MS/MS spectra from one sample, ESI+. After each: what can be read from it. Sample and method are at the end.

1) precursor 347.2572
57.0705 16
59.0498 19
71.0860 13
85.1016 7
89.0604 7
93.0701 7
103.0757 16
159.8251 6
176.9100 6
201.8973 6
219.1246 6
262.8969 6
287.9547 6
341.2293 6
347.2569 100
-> Best ion formula, uncertain: C20H36NaO3+. This ion alone may not settle the call. Estimated probability 0.55. It comes off at 6.6 min.
Assigned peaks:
347.2569 precursor
103.0757 C5H11O2+
93.0701 C7H9+
85.1016 C6H13+
71.0860 C5H11+
59.0498 C3H7O+
57.0705 C4H9+

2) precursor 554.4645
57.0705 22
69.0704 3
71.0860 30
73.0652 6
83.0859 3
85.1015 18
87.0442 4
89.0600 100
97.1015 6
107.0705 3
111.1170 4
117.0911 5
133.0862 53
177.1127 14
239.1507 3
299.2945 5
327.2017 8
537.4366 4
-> [M+NH4]+ of C29H60O8; a weak lead is CCCCCCCCCCCCCCCOCCOCCOCCOCCOCCOCCOCCO or something close to it. Likely class: Organooxygen compounds. Estimated probability 0.65. It comes off at 6.7 min.
Assigned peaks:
537.4366 C29H61O8+ (loss of NH3)
327.2017 C14H31O8+
299.2945 C19H39O2+
117.0911 C6H13O2+
97.1015 C7H13+
87.0442 C4H7O2+
85.1015 C6H13+
73.0652 C4H9O+
71.0860 C5H11+
57.0705 C4H9+
Ranked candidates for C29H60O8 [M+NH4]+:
0.65 CCCCCCCCCCCCCCCOCCOCCOCCOCCOCCOCCOCCO
0.35 something else

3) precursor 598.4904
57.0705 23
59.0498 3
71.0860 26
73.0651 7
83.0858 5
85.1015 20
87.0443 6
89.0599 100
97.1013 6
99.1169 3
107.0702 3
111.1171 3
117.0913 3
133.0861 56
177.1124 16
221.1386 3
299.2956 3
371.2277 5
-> [M+NH4]+ of C31H64O9; a weak lead is CCCCCCCCCCCCCCCOCCOCCOCCOCCOCCOCCOCCOCCO or something close to it. Estimated probability 0.64. It comes off at 6.7 min.
Assigned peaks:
371.2277 C16H35O9+
97.1013 C7H13+
87.0443 C4H7O2+
85.1015 C6H13+
83.0858 C6H11+
73.0651 C4H9O+
71.0860 C5H11+
57.0705 C4H9+
Ranked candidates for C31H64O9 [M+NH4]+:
0.64 CCCCCCCCCCCCCCCOCCOCCOCCOCCOCCOCCOCCOCCO
0.36 something else

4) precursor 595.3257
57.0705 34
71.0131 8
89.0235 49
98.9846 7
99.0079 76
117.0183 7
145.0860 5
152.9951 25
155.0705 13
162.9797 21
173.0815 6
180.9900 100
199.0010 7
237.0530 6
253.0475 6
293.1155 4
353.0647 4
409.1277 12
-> Best ion formula, uncertain: C28H52O11P+. Estimated probability 0.65. It comes off at 6.5 min.
Assigned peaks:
409.1277 C16H26O10P+
353.0647 C12H18O10P+
293.1155 C12H22O6P+
253.0475 C8H14O7P+
237.0530 C8H14O6P+
199.0010 C4H8O7P+
180.9900 C4H6O6P+
173.0815 C8H13O4+
162.9797 C4H4O5P+
155.0705 C8H11O3+
152.9951 C3H6O5P+
145.0860 C7H13O3+
117.0183 C4H5O4+
99.0079 C4H3O3+
98.9846 H4O4P+
89.0235 C3H5O3+
71.0131 C3H3O2+
57.0705 C4H9+

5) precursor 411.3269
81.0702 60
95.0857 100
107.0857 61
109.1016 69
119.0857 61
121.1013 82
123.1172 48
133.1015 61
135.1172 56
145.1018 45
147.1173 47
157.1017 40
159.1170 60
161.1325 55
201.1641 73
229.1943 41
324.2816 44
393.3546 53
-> Candidate ion formulas, none certain: C28H43O2+ (score 0.80, explains 91%). If C28H43O2+: fragments: 201.1641 C15H21+, 161.1325 C12H17+, 159.1170 C12H15+, 157.1017 C12H13+, 147.1173 C11H15+, 145.1018 C11H13+, 135.1172 C10H15+, 133.1015 C10H13+, 123.1172 C9H15+, 121.1013 C9H13+, 119.0857 C9H11+, 109.1016 C8H13+, 107.0857 C8H11+, 95.0857 C7H11+, 81.0702 C6H9+. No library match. It comes off at 6.7 min.

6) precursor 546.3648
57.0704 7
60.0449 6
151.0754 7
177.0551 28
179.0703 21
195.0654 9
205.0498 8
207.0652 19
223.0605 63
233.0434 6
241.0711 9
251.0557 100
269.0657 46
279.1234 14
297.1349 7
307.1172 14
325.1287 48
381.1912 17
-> Likely formula C28H48O9 ([M+NH4]+, ion C28H52NO9+). Estimated probability 0.86. It comes off at 6.6 min.
Assigned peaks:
297.1349 C15H21O6+
279.1234 C15H19O5+
269.0657 C12H13O7+
251.0557 C12H11O6+
241.0711 C11H13O6+
223.0605 C11H11O5+
207.0652 C11H11O4+
205.0498 C11H9O4+
195.0654 C10H11O4+
179.0703 C10H11O3+
177.0551 C10H9O3+
151.0754 C9H11O2+
57.0704 C4H9+

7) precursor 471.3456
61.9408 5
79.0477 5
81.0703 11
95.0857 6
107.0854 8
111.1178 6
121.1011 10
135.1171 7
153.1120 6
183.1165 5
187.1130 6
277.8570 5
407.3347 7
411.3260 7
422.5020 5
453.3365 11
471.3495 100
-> Best ion formula, uncertain: C30H47O4+. A better scan would help confirm this. Estimated probability 0.68. It comes off at 6.5 min.
Assigned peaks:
471.3495 precursor
453.3365 C30H45O3+ (loss of H2O)
411.3260 C28H43O2+ (loss of C2H4O2)
183.1165 C14H15+
135.1171 C10H15+
121.1011 C9H13+
111.1178 C8H15+
107.0854 C8H11+
95.0857 C7H11+
81.0703 C6H9+

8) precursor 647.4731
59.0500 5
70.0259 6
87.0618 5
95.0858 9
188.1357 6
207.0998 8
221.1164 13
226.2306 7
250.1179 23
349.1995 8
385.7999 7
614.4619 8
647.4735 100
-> Best ion formula, uncertain: C33H68NaO10+. This ion alone may not settle the call. Estimated probability 0.54. It comes off at 6.6 min.
Assigned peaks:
647.4735 precursor
95.0858 C7H11+
59.0500 C3H7O+

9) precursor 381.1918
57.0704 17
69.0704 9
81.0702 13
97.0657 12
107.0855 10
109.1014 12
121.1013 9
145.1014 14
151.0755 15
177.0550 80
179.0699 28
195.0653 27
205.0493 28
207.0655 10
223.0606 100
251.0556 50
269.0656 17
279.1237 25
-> Best ion formula, uncertain: C20H29O7+. Estimated probability 0.59. It comes off at 6.6 min.
Assigned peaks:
279.1237 C15H19O5+
269.0656 C12H13O7+
251.0556 C12H11O6+
223.0606 C11H11O5+
207.0655 C11H11O4+
205.0493 C11H9O4+
195.0653 C10H11O4+
179.0699 C10H11O3+
177.0550 C10H9O3+
151.0755 C9H11O2+
145.1014 C11H13+
121.1013 C9H13+
109.1014 C8H13+
107.0855 C8H11+
97.0657 C6H9O+
81.0702 C6H9+
69.0704 C5H9+
57.0704 C4H9+

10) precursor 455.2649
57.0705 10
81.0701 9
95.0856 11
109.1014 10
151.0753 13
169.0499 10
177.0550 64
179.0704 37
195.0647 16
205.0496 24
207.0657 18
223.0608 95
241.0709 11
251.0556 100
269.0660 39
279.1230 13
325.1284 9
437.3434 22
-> Best ion formula, uncertain: C24H39O8+. Estimated probability 0.50. It comes off at 6.6 min.
Assigned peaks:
325.1284 C16H21O7+
279.1230 C15H19O5+
269.0660 C12H13O7+
241.0709 C11H13O6+
223.0608 C11H11O5+
207.0657 C11H11O4+
205.0496 C11H9O4+
195.0647 C10H11O4+
179.0704 C10H11O3+
177.0550 C10H9O3+
169.0499 C8H9O4+
151.0753 C9H11O2+
109.1014 C8H13+
95.0856 C7H11+
81.0701 C6H9+
57.0705 C4H9+

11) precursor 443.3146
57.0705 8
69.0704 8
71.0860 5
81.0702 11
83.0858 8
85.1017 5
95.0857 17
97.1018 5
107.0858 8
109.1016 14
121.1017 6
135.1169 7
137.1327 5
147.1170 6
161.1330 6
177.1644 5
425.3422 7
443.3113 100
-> Best ion formula, uncertain: C26H44NaO4+. A better scan would help confirm this. Estimated probability 0.74. It comes off at 6.6 min.
Assigned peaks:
443.3113 precursor
177.1644 C13H21+
161.1330 C12H17+
147.1170 C11H15+
137.1327 C10H17+
135.1169 C10H15+
121.1017 C9H13+
109.1016 C8H13+
107.0858 C8H11+
97.1018 C7H13+
95.0857 C7H11+
85.1017 C6H13+
83.0858 C6H11+
81.0702 C6H9+
71.0860 C5H11+
69.0704 C5H9+
57.0705 C4H9+
Ranked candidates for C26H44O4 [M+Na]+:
0.14 Obeticholic acid, CCC1C(O)C2C3CCC(C(C)CCC(=O)O)C3(C)CCC2C2(C)CCC(O)CC12
0.86 something else

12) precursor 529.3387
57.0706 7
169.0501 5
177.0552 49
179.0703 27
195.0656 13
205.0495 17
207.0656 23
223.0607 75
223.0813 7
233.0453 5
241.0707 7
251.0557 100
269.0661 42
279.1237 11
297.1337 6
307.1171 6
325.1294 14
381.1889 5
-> Best ion formula, uncertain: C28H49O9+. This ion alone may not settle the call. Estimated probability 0.79. It comes off at 6.6 min.
Assigned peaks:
297.1337 C15H21O6+
279.1237 C15H19O5+
269.0661 C12H13O7+
251.0557 C12H11O6+
241.0707 C11H13O6+
233.0453 C12H9O5+
223.0813 C8H15O7+
223.0607 C11H11O5+
207.0656 C11H11O4+
205.0495 C11H9O4+
195.0656 C10H11O4+
179.0703 C10H11O3+
177.0552 C10H9O3+
169.0501 C8H9O4+
57.0706 C4H9+

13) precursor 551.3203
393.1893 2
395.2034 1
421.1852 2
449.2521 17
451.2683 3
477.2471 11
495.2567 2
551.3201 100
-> Likely formula C28H48O9 ([M+Na]+, ion C28H48NaO9+). This ion alone may not settle the call. Estimated probability 0.82. It comes off at 6.6 min.
Assigned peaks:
551.3201 precursor
495.2567 C24H40NaO9+ (loss of C4H8)
477.2471 C24H38NaO8+ (loss of C4H10O)
449.2521 C23H38NaO7+
421.1852 C20H30NaO8+
393.1893 C19H30NaO7+

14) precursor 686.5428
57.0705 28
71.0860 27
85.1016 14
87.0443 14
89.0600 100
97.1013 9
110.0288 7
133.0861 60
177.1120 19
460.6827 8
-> [M+NH4]+ of C35H72O11; a weak lead is CCCCCCCCCCCCCCCOCCOCCOCCOCCOCCOCCOCCOCCOCCOCCO or something close to it. Estimated probability 0.52. It comes off at 6.6 min.
Assigned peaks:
177.1120 C8H17O4+
133.0861 C6H13O3+
97.1013 C7H13+
89.0600 C4H9O2+
87.0443 C4H7O2+
85.1016 C6H13+
71.0860 C5H11+
57.0705 C4H9+
Ranked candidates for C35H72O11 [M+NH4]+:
0.40 CCCCCCCCCCCCCCCOCCOCCOCCOCCOCCOCCOCCOCCOCCOCCO
0.60 something else

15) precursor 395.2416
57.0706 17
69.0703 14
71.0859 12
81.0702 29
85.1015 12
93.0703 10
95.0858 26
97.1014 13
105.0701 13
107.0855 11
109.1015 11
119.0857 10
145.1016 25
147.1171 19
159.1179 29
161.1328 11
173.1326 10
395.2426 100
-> Low-mass fragments fit 173.1326 C13H17+, 161.1328 C12H17+, 147.1171 C11H15+, 145.1016 C11H13+, 119.0857 C9H11+, 109.1015 C8H13+, 107.0855 C8H11+, 105.0701 C8H9+, 97.1014 C7H13+, 95.0858 C7H11+, 93.0703 C7H9+, 85.1015 C6H13+, 81.0702 C6H9+, 71.0859 C5H11+, 69.0703 C5H9+, 57.0706 C4H9+. Formula: undetermined. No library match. It comes off at 6.6 min.

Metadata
Source: Homo sapiens
MS platform: Q Exactive
Material: saliva swab
Clinical group: Staphylococcus aureus device infection
Treatment: bacteriophage therapy with antibiotics
Extract: methanol-water (4:1)
Method: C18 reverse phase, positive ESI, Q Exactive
Time: day 8
Title: Bacteriophage
Keywords: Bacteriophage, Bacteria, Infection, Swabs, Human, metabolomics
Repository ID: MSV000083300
